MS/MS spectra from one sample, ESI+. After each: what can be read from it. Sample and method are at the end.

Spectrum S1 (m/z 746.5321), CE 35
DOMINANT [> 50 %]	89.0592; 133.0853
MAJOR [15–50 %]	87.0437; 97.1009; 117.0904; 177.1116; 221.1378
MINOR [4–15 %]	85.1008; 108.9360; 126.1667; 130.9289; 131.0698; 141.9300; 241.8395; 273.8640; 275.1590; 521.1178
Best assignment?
Tentative formulas, best first: C40H77NO9P+ (score 0.70, explains 68%). If right, neutral C40H76NO9P, [M+H]+. Under C40H77NO9P+: peaks explained: 131.0698 C6H11O3+, 117.0904 C6H13O2+, 97.1009 C7H13+, 87.0437 C4H7O2+, 85.1008 C6H13+. Elutes at 2.1 min.

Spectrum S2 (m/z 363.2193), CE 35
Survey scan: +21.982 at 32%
DOMINANT [> 50 %]	73.0281 [C3H5O2+]; 105.0001 [C3H5O2S+]
MAJOR [15–50 %]	71.0852 [C5H11+]; 85.1008 [C6H13+]; 177.0211 [C6H9O4S+]
MINOR [4–15 %]	67.0539 [C5H7+]; 77.0052 [C2H5OS+]; 186.1920
TRACE [≤ 4 %]	69.0696; 109.9794; 116.1542; 152.0753; 173.9721; 204.9541; 302.3620
Annotation?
Tentative composition C18H35O5S+. Confidence 0.80. Elutes at 2.1 min.
Candidates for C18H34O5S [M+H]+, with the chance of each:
- 17% CCCCCCCCCCCCOC(=O)CCS(=O)CCC(=O)O (in silico)
- 83% other

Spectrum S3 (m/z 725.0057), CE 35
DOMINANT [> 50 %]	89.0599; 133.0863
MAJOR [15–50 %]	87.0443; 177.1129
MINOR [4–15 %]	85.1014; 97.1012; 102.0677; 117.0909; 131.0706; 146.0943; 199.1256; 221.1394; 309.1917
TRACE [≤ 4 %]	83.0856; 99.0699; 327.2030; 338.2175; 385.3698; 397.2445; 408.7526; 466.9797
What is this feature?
No annotation. The spectrum may be mixed. Elutes at 2.1 min.

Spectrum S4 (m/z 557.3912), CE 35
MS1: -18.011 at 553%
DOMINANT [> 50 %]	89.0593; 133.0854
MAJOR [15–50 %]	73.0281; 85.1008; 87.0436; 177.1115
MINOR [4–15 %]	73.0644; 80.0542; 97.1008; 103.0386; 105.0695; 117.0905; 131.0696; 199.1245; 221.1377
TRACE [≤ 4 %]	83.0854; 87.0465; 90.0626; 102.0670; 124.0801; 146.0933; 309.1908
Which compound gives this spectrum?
Unassigned. Elutes at 2.1 min.

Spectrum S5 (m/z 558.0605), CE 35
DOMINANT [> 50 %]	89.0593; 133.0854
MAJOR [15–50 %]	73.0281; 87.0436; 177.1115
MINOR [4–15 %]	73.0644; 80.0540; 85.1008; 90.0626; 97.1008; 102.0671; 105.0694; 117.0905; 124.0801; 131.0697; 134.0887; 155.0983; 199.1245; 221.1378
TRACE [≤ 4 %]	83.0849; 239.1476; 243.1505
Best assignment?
Tentative formulas, best first: C14H26NO18P2+ (score 0.09, explains 87%). The spectrum may be mixed. Elutes at 2.1 min.

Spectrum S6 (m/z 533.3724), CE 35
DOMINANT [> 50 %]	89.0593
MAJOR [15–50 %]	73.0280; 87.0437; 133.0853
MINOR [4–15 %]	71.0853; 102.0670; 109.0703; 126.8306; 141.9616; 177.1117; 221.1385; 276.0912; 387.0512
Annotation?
Unassigned. The spectrum may be mixed. Elutes at 2.1 min.

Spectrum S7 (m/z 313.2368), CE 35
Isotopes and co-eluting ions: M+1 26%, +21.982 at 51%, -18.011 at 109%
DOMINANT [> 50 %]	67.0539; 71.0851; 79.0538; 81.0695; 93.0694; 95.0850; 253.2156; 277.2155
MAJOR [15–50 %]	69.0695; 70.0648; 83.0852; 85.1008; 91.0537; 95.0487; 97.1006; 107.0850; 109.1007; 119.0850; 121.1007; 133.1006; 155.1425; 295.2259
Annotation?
Mass differences fit H2O to 295.2259, 2 H2O to 277.2155, C2H4O2 to 253.2156. Elutes at 2.2 min.

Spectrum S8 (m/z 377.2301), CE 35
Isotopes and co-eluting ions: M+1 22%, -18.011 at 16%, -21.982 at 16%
DOMINANT [> 50 %]	377.2293 [C20H34NaO5+ (precursor)]
MINOR [4–15 %]	359.2189 [C20H32NaO4+ loss of H2O]
TRACE [≤ 4 %]	95.0850 [C7H11+]; 105.0695 [C8H9+]; 107.0486 [C7H7O+]; 109.1006 [C8H13+]; 170.1477; 193.1327; 250.1555 [C15H22O3+•]; 340.3649
Best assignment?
Ion C20H34NaO5+, likely [M+Na]+ of C20H34O5; structure open. This ion alone may not settle the call. Confidence 0.79. Elutes at 2.2 min.

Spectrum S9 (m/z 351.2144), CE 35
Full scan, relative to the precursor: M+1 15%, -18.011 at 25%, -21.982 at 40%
DOMINANT [> 50 %]	351.2134 [C20H31O5+ (precursor)]
MINOR [4–15 %]	93.0694 [C7H9+]; 121.0642 [C8H9O+]; 315.1942 [C20H27O3+ loss of 2 H2O]; 333.2029
TRACE [≤ 4 %]	67.0538 [C5H7+]; 69.0695 [C5H9+]; 71.0487 [C4H7O+]; 71.0853 [C5H11+]; 79.0538 [C6H7+]; 81.0331 [C5H5O+]; 81.0695 [C6H9+]; 91.0537 [C7H7+]; 95.0851 [C7H11+]; 107.0486 [C7H7O+]; 119.0851 [C9H11+]; 121.1007 [C9H13+]; 131.0846 [C10H11+]; 151.1110 [C10H15O+]; 203.1424 [C14H19O+]; 217.1211 [C14H17O2+]; 341.8914
What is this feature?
Tentative composition C20H31O5+. A better scan would help confirm this. Confidence 0.82. Elutes at 2.2 min.

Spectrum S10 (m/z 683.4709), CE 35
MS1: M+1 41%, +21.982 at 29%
DOMINANT [> 50 %]	353.2290 [C18H34NaO5+]
TRACE [≤ 4 %]	89.0592
What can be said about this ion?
Tentative composition C36H68NaO10+. Confidence 0.54. Elutes at 2.2 min.

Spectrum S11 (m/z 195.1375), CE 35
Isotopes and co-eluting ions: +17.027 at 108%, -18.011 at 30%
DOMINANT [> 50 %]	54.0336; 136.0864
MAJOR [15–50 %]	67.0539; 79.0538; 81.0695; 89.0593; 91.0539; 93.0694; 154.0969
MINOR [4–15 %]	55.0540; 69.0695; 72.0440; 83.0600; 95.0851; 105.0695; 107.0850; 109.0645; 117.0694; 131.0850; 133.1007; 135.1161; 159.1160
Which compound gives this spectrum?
Ion C12H19O2+, likely [M+H]+ of C12H18O2; structure open. Much of the strong signal is not assigned to this ion. Elutes at 2.2 min.

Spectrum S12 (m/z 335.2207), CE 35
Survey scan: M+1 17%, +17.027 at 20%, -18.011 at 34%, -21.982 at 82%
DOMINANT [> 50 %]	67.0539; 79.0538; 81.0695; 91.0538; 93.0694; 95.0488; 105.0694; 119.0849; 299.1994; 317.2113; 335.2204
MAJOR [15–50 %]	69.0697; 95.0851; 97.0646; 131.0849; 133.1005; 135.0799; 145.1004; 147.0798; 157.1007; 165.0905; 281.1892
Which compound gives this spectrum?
Mass differences fit 2 H2O to 299.1994, 3 H2O to 281.1892. Elutes at 2.2 min.

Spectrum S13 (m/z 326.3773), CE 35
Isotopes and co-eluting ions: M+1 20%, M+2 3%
DOMINANT [> 50 %]	326.3771 [C22H48N+ (precursor)]
MINOR [4–15 %]	186.2210 [C12H28N+]
TRACE [≤ 4 %]	71.0852 [C5H11+]; 85.1008 [C6H13+]; 184.2054 [C12H26N+]
What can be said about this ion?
[M]+ of C22H48N; a weak lead is Didecyl-dimethylammonium, CCCCCCCCCC[N+](C)(C)CCCCCCCCCC or something close to it. Class: Organonitrogen compounds. Confidence 0.60. Elutes at 2.2 min.
Candidates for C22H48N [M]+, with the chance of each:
- 60% Didecyl-dimethylammonium, CCCCCCCCCC[N+](C)(C)CCCCCCCCCC
- 40% other

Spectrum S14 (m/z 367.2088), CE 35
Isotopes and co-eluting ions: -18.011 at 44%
DOMINANT [> 50 %]	367.2086 [C18H32NaO6+ (precursor)]
MINOR [4–15 %]	121.0641 [C8H9O+]; 349.1981 [C18H30NaO5+ loss of H2O]
TRACE [≤ 4 %]	81.0330 [C5H5O+]; 81.0695 [C6H9+]; 93.0693 [C7H9+]; 195.8376; 208.9453; 291.9281
Annotation?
Tentative composition C18H32NaO6+. A better scan would help confirm this. Confidence 0.75. Elutes at 2.2 min.

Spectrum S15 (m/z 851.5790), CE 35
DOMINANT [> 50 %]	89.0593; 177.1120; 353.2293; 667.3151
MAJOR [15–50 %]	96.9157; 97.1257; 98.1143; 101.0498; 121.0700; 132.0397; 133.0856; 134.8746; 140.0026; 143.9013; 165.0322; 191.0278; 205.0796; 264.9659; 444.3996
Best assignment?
Not annotated. Elutes at 2.2 min.

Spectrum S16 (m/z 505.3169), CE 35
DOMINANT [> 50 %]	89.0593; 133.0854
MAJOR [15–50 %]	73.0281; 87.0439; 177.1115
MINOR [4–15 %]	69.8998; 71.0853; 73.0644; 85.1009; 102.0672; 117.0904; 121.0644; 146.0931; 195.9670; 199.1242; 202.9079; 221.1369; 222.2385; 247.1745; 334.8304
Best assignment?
No annotation. Elutes at 2.2 min.

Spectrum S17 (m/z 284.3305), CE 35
DOMINANT [> 50 %]	284.3302 [C19H42N+ (precursor)]
MINOR [4–15 %]	60.0804 [C3H10N+]; 70.0647
TRACE [≤ 4 %]	57.0696 [C4H9+]; 89.0593; 167.1172; 193.0131
Identity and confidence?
[M]+ of C19H42N; a weak lead is cetrimonium, CCCCCCCCCCCCCCCC[N+](C)(C)C or something close to it. Class: Organonitrogen compounds. Confidence 0.56. Elutes at 2.2 min.
Candidates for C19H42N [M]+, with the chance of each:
- 56% cetrimonium, CCCCCCCCCCCCCCCC[N+](C)(C)C
- 8% trimethyl(4,8,12-trimethyltridecyl)azanium, CC(C)CCCC(C)CCCC(C)CCC[N+](C)(C)C
- 36% other

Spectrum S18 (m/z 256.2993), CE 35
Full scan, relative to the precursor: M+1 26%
DOMINANT [> 50 %]	256.2990 [C17H38N+ (precursor)]
MAJOR [15–50 %]	60.0804 [C3H10N+]
MINOR [4–15 %]	57.0695 [C4H9+]
TRACE [≤ 4 %]	61.0729; 61.9454; 71.0851 [C5H11+]; 89.0593; 112.0752; 139.0858; 190.8054; 207.8150; 210.1684; 251.9856
What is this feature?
Ion formula C17H38N+; adduct and structure open. Class: Organonitrogen compounds. A better scan would help confirm this. Confidence 0.95. Elutes at 2.3 min.

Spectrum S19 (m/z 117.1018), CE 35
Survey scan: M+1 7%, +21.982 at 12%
DOMINANT [> 50 %]	72.0441 [C3H6NO+ loss of C2H7N]; 74.0961 [C4H12N+ loss of HNCO]
MAJOR [15–50 %]	72.0804 [C4H10N+ loss of CH3NO]; 100.0753 [C5H10NO+ loss of NH3]; 117.1018 [C5H13N2O+ (precursor)]
MINOR [4–15 %]	57.0696 [C4H9+ loss of CH4N2O]
TRACE [≤ 4 %]	70.0649; 95.8668
What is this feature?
[M+H]+ of C5H12N2O, probably 1,1-diethylurea, CCN(CC)C(N)=O. Class: Organic carbonic acids and derivatives. Confidence 0.73. Elutes at 2.3 min.
Candidates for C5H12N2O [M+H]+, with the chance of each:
- 73% 1,1-diethylurea, CCN(CC)C(N)=O
- 27% other

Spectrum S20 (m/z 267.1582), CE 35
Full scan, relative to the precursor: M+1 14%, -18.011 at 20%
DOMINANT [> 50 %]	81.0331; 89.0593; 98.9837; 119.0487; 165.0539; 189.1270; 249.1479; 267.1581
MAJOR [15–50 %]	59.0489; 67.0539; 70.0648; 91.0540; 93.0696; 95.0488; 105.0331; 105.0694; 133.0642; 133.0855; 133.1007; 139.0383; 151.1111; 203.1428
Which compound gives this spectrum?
Mass differences fit H2O to 249.1479, CH2O2 + H2O to 203.1428. Elutes at 2.3 min.

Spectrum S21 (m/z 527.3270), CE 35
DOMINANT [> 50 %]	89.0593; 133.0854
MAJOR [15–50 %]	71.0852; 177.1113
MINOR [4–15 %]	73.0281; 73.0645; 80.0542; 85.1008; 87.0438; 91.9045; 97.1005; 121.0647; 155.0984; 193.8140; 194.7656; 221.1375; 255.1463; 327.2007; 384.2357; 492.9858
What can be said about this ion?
No annotation. Elutes at 2.3 min.

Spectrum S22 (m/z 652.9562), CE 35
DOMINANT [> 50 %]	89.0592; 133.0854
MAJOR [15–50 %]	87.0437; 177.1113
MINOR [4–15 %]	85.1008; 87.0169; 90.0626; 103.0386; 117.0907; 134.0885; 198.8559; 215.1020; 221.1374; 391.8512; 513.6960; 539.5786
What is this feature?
Not annotated. Elutes at 2.3 min.

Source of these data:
Organism or sample type: Homo sapiens
Acquired on: Obitrap ID-X Tribrid
Method: HILIC, positive ESI, metabolomics
Clinical group: deceased body donor
Decomposition stage: Fresh
Material: tibial bone
Time: 2-10 days (fresh, pre-placement)
Dataset: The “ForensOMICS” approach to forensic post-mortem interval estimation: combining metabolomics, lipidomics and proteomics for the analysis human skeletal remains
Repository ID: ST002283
